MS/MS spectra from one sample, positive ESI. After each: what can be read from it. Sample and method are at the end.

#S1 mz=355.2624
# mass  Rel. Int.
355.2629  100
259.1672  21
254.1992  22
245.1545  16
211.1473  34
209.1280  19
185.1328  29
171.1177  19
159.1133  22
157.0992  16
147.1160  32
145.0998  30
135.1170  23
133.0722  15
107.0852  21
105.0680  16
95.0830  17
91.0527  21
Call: Composition C24H35O2+; not identified further. Retention time: 4.8 min.

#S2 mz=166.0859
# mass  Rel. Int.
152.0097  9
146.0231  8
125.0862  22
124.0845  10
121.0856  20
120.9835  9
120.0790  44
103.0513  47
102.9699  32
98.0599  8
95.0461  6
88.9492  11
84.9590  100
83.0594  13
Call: Best ion formula, uncertain: C9H12NO2+. A better scan would help confirm this. Much of the strong signal is not assigned to this ion. Retention time: 4.2 min.

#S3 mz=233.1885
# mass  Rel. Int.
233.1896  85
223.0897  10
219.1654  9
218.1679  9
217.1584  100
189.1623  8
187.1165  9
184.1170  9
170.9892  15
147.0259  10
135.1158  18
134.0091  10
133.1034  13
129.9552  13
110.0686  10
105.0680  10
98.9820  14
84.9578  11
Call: Ion C16H25O+, likely [M+H]+ of C16H24O; structure open. A better scan would help confirm this. Retention time: 4.1 min.
Fragment ions: m/z 233.1896 C16H25O+ precursor | m/z 217.1584 C15H21O+

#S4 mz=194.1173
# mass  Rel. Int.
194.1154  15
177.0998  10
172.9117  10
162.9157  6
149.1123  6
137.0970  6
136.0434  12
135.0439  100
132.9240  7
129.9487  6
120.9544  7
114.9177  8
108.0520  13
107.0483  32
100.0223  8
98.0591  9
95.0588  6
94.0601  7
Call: Composition C11H16NO2+; not identified further. A better scan would help confirm this. Retention time: 4.3 min.
Fragment ions: m/z 194.1154 C11H16NO2+ precursor | m/z 137.0970 C9H13O+ | m/z 135.0439 C8H7O2+ | m/z 107.0483 C7H7O+ | m/z 98.0591 C5H8NO+

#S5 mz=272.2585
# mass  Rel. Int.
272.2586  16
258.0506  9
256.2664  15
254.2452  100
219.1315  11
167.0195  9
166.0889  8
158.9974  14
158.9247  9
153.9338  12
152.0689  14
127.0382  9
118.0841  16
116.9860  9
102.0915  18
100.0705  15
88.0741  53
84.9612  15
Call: Best ion formula, uncertain: C16H34NO2+. Much of the strong signal is not assigned to this ion. Retention time: 4.5 min.

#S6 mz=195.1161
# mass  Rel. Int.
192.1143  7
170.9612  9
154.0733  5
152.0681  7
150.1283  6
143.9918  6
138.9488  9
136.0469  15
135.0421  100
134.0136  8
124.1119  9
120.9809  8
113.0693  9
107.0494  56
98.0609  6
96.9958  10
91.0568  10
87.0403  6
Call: No confident formula. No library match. Retention time: 4.1 min.

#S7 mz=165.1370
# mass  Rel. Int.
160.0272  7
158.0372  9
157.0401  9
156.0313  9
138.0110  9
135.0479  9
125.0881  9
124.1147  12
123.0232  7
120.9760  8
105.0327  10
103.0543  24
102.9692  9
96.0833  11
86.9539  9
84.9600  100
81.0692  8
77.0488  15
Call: By mass alone: 81.0692 C6H9+. No confident formula. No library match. Retention time: 4.5 min.

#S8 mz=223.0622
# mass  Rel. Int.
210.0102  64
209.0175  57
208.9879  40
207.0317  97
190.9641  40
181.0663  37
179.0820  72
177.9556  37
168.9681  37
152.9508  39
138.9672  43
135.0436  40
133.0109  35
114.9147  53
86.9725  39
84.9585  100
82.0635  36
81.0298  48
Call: Reads as siloxane background ion. A better scan would help confirm this. Retention time: 4.5 min.

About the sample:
Source: Cutibacterium acnes
Mass spectrometer: maXis
Run details: material: bacterial culture; method: polar C18 reverse phase, positive ESI, maXis Q-ToF; medium: reinforced clostridial medium with bile salts; time: 72 h anaerobic incubation; extract: methanol; strain: Propionibacterium acnes HL086PA1
Dataset: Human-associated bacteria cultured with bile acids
